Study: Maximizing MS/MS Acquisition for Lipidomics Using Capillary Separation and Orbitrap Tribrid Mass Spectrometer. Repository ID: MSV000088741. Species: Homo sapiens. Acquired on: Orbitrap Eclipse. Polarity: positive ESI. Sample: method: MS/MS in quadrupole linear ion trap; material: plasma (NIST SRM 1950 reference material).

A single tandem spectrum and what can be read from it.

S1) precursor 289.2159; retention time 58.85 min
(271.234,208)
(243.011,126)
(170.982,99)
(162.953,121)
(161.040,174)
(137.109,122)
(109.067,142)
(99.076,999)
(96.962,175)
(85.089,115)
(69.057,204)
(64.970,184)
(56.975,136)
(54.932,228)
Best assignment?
Ion formula probably C19H29O2+. Much of the strong signal is not assigned to this ion.
